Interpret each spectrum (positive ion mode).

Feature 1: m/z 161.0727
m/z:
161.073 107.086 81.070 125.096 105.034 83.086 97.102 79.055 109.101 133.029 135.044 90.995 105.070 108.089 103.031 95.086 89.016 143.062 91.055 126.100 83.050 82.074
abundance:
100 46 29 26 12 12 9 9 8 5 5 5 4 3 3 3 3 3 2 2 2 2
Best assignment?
Ion C8H14ClO+, likely [M+H]+ of C8H13ClO; structure open. Likely class: Organooxygen compounds. Confidence 0.86. RT 298 s.
Fragment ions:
m/z 79.055 C6H7+
m/z 81.070 C6H9+
m/z 83.086 C6H11+
m/z 89.016 C4H6Cl+
m/z 90.995 C3H4ClO+
m/z 95.086 C7H11+
m/z 97.102 C7H13+
m/z 103.031 C5H8Cl+
m/z 107.086 C8H11+
m/z 109.101 C8H13+
m/z 143.062 C8H12Cl+
m/z 161.073 C8H14ClO+ precursor

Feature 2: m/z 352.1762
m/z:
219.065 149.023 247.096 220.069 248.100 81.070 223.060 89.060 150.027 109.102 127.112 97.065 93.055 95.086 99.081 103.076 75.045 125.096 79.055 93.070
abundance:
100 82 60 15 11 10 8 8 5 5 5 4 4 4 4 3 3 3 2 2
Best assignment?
Tentative composition C18H26NO6+. Confidence 0.58. RT 298 s.
Fragment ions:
m/z 81.070 C6H9+
m/z 89.060 C4H9O2+
m/z 109.102 C8H13+
m/z 127.112 C8H15O+
m/z 219.065 C12H11O4+
m/z 223.060 C11H11O5+
m/z 247.096 C14H15O4+

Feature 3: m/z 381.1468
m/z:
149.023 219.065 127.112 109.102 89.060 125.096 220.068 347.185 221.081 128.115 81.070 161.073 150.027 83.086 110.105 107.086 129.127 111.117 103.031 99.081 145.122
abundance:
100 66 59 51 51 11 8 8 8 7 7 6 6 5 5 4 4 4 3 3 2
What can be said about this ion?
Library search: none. Candidate ion formulas, none certain: C19H26O6P+ 0.10. Small ions: 127.112 C8H15O+, 109.102 C8H13+, 89.060 C4H9O2+, 83.086 C6H11+, 81.070 C6H9+. Often a marker: 89.060 (polyethylene glycol unit); isomers are possible. RT 299 s.

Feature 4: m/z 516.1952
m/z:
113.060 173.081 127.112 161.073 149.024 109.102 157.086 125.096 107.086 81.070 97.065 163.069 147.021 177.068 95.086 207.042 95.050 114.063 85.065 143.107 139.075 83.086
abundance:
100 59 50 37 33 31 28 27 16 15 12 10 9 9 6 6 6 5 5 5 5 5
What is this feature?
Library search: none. Formula: undetermined. Small ions: 157.086 C8H13O3+, 143.107 C8H15O2+, 127.112 C8H15O+, 113.060 C6H9O2+, 109.102 C8H13+, 107.086 C8H11+, 97.065 C6H9O+, 95.086 C7H11+, 95.050 C6H7O+, 85.065 C5H9O+, 83.086 C6H11+, 81.070 C6H9+. RT 299 s.

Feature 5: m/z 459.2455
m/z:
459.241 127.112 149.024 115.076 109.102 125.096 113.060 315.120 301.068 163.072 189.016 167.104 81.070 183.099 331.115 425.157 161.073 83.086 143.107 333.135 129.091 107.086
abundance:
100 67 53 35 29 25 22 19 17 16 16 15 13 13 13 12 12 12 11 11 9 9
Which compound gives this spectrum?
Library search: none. Formula: undetermined. Small ions: 143.107 C8H15O2+, 129.091 C7H13O2+, 127.112 C8H15O+, 115.076 C6H11O2+, 113.060 C6H9O2+, 109.102 C8H13+, 107.086 C8H11+, 83.086 C6H11+, 81.070 C6H9+. RT 299 s.

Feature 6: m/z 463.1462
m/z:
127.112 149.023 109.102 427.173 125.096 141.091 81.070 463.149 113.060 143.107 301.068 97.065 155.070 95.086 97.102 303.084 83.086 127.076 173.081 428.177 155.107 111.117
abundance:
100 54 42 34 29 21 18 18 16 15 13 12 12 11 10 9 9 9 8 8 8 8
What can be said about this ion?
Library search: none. Candidate ion formulas, none certain: C20H23N4O9+ 0.23. Small ions: 155.107 C9H15O2+, 143.107 C8H15O2+, 141.091 C8H13O2+, 127.112 C8H15O+, 127.076 C7H11O2+, 113.060 C6H9O2+, 111.117 C8H15+, 109.102 C8H13+, 97.102 C7H13+, 97.065 C6H9O+, 95.086 C7H11+, 83.086 C6H11+, 81.070 C6H9+. RT 300 s.

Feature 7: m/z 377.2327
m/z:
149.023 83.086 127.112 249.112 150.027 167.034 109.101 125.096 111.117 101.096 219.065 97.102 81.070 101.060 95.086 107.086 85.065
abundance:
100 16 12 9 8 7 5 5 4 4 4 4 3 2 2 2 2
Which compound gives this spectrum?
Ion C22H33O5+, likely [M+H]+ of C22H32O5; structure open. Confidence 0.84. RT 300 s.
Fragment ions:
m/z 83.086 C6H11+
m/z 101.096 C6H13O+
m/z 109.101 C8H13+
m/z 111.117 C8H15+
m/z 127.112 C8H15O+
m/z 167.034 C8H7O4+
m/z 249.112 C14H17O4+

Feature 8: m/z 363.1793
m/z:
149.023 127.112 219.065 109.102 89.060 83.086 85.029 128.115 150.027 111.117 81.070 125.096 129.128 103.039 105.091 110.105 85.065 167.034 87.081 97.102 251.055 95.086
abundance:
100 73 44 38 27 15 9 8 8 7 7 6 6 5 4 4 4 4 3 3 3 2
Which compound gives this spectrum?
Ion C20H27O6+, likely [M+H]+ of C20H26O6; structure open. Likely class: Benzene and substituted derivatives. Confidence 0.76. RT 301 s.
Fragment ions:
m/z 81.070 C6H9+
m/z 83.086 C6H11+
m/z 85.029 C4H5O2+
m/z 89.060 C4H9O2+
m/z 103.039 C4H7O3+
m/z 105.091 C5H13O2+
m/z 109.102 C8H13+
m/z 111.117 C8H15+
m/z 127.112 C8H15O+
m/z 129.128 C8H17O+
m/z 219.065 C12H11O4+

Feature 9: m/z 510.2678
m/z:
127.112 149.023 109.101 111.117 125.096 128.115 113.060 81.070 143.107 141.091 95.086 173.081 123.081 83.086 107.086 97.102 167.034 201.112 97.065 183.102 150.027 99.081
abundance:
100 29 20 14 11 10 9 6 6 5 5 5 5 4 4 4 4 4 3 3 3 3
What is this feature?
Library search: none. Candidate ion formulas, none certain: C26H40NO9+ 0.20. Small ions: 143.107 C8H15O2+, 141.091 C8H13O2+, 127.112 C8H15O+, 113.060 C6H9O2+, 111.117 C8H15+, 109.101 C8H13+, 95.086 C7H11+, 81.070 C6H9+. RT 302 s.

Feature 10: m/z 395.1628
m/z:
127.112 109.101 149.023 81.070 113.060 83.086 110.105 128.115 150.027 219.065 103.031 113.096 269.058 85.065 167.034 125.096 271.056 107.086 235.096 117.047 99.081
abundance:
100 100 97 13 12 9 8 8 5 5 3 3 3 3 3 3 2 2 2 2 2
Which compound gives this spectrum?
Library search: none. Candidate ion formulas, none certain: C19H27N2O5S+ 0.13. Small ions: 127.112 C8H15O+, 113.060 C6H9O2+, 109.101 C8H13+, 83.086 C6H11+, 81.070 C6H9+. RT 302 s.

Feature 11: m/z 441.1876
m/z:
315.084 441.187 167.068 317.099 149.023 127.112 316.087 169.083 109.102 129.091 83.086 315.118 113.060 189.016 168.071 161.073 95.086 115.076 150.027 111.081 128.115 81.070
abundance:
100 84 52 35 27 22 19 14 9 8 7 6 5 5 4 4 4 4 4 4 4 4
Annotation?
Tentative composition C23H30NaO7+. Confidence 0.65. RT 302 s.
Fragment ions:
m/z 83.086 C6H11+
m/z 95.086 C7H11+
m/z 109.102 C8H13+
m/z 113.060 C6H9O2+
m/z 127.112 C8H15O+
m/z 129.091 C7H13O2+
m/z 167.068 C7H12NaO3+
m/z 169.083 C7H14NaO3+
m/z 189.016 C8H6NaO4+
m/z 315.084 C15H16NaO6+
m/z 317.099 C15H18NaO6+
m/z 441.187 C23H30NaO7+ precursor

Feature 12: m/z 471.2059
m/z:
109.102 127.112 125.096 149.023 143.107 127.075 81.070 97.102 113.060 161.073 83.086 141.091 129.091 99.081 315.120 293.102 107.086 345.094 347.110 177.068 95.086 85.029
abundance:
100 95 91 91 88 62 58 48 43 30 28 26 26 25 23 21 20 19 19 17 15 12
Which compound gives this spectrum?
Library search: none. Formula: undetermined. Small ions: 143.107 C8H15O2+, 141.091 C8H13O2+, 129.091 C7H13O2+, 127.112 C8H15O+, 127.075 C7H11O2+, 113.060 C6H9O2+, 109.102 C8H13+, 107.086 C8H11+, 99.081 C6H11O+, 97.102 C7H13+, 95.086 C7H11+, 85.029 C4H5O2+, 83.086 C6H11+, 81.070 C6H9+. RT 302 s.

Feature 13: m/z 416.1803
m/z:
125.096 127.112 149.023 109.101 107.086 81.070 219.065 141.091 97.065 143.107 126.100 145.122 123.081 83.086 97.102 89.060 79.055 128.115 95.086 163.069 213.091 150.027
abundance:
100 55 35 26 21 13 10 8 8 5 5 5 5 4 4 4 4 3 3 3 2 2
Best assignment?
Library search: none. Formula: undetermined. Small ions: 143.107 C8H15O2+, 141.091 C8H13O2+, 127.112 C8H15O+, 109.101 C8H13+, 107.086 C8H11+, 97.065 C6H9O+, 81.070 C6H9+. RT 303 s.

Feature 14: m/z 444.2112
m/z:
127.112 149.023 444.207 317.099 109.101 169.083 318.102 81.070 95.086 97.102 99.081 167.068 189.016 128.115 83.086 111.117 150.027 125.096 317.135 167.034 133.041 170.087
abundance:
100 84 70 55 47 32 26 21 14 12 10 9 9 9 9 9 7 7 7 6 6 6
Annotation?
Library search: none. Formula: undetermined. Small ions: 127.112 C8H15O+, 111.117 C8H15+, 109.101 C8H13+, 99.081 C6H11O+, 97.102 C7H13+, 95.086 C7H11+, 83.086 C6H11+, 81.070 C6H9+. RT 303 s.

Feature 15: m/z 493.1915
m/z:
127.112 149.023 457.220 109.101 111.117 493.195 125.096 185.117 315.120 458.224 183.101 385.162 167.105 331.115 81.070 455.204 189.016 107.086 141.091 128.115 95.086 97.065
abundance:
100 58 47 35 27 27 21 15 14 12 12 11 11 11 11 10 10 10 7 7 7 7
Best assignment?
Tentative composition C21H33O13+. Confidence 0.60. RT 304 s.
Fragment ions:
m/z 81.070 C6H9+
m/z 95.086 C7H11+
m/z 97.065 C6H9O+
m/z 107.086 C8H11+
m/z 109.101 C8H13+
m/z 111.117 C8H15+
m/z 127.112 C8H15O+
m/z 141.091 C8H13O2+
m/z 185.117 C10H17O3+
m/z 493.195 C21H33O13+ precursor

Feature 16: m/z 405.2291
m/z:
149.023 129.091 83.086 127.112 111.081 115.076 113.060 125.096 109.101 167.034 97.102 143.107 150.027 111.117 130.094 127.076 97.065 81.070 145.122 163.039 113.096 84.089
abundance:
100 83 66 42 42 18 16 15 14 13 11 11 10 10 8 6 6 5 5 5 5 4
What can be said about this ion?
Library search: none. Formula: undetermined. Small ions: 143.107 C8H15O2+, 129.091 C7H13O2+, 127.112 C8H15O+, 127.076 C7H11O2+, 115.076 C6H11O2+, 113.060 C6H9O2+, 111.117 C8H15+, 111.081 C7H11O+, 109.101 C8H13+, 97.102 C7H13+, 97.065 C6H9O+, 83.086 C6H11+, 81.070 C6H9+. RT 304 s.

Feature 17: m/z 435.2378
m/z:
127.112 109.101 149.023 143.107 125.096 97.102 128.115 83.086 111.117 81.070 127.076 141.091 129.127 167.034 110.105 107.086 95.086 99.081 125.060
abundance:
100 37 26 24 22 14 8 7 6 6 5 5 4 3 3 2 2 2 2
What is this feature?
Tentative composition C24H35O7+. This ion alone may not settle the call. Confidence 0.73. RT 305 s.
Fragment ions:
m/z 81.070 C6H9+
m/z 83.086 C6H11+
m/z 97.102 C7H13+
m/z 109.101 C8H13+
m/z 111.117 C8H15+
m/z 127.076 C7H11O2+
m/z 127.112 C8H15O+
m/z 129.127 C8H17O+
m/z 141.091 C8H13O2+
m/z 143.107 C8H15O2+

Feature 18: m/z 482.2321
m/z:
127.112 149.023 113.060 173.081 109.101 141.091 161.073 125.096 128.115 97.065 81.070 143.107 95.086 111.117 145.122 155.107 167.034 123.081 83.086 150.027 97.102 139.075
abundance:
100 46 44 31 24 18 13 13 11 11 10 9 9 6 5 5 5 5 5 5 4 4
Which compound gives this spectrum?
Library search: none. Candidate ion formulas, none certain: C31H32NO4+ 0.66. Top candidate: [M+H]+ of C31H31NO4. If C31H32NO4+: fragments: 173.081 C8H13O4+, 167.034 C8H7O4+, 155.107 C9H15O2+, 145.122 C8H17O2+, 143.107 C8H15O2+, 141.091 C8H13O2+, 139.075 C8H11O2+, 127.112 C8H15O+, 113.060 C6H9O2+, 111.117 C8H15+, 109.101 C8H13+, 97.102 C7H13+, 97.065 C6H9O+, 95.086 C7H11+, 83.086 C6H11+, 81.070 C6H9+. RT 305 s.

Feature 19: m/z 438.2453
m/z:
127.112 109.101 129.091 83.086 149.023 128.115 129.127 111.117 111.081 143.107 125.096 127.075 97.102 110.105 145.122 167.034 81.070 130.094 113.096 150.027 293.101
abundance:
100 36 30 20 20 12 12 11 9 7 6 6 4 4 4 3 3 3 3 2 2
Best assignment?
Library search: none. Formula: undetermined. Small ions: 143.107 C8H15O2+, 129.127 C8H17O+, 129.091 C7H13O2+, 127.112 C8H15O+, 127.075 C7H11O2+, 111.117 C8H15+, 111.081 C7H11O+, 109.101 C8H13+, 83.086 C6H11+. RT 305 s.

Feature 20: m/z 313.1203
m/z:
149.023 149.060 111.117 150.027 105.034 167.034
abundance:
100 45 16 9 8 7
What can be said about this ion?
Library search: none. Candidate ion formulas, none certain: C15H22O5P+ 0.57. Top candidate: [M+H]+ of C15H21O5P. If C15H22O5P+: assigned ions: 149.060 C9H9O2+, 111.117 C8H15+, 105.034 C7H5O+. RT 306 s.

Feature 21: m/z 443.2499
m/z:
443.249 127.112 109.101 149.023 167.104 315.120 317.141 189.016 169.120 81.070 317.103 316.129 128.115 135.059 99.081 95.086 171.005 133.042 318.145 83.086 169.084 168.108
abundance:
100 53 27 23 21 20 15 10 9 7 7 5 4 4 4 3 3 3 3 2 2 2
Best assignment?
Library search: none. Formula: undetermined. Small ions: 127.112 C8H15O+, 109.101 C8H13+, 99.081 C6H11O+, 95.086 C7H11+, 81.070 C6H9+. RT 307 s.

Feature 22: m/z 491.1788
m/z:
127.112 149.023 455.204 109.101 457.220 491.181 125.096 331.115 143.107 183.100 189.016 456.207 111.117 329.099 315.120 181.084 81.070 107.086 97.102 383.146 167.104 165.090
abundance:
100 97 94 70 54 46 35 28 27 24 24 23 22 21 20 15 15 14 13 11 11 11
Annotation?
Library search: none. Formula: undetermined. Small ions: 143.107 C8H15O2+, 127.112 C8H15O+, 111.117 C8H15+, 109.101 C8H13+, 107.086 C8H11+, 97.102 C7H13+, 81.070 C6H9+. RT 307 s.

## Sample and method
Source given for the study: Bike
MS platform: Q Exactive
Study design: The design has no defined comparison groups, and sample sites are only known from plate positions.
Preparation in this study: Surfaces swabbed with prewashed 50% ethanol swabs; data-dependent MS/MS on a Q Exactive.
Extract: 50% ethanol swab
Setting: bike and helmet surfaces
Material: swab of bike, helmet or lock surface
Project: Wide MS Course Human Habitat Group 1
MassIVE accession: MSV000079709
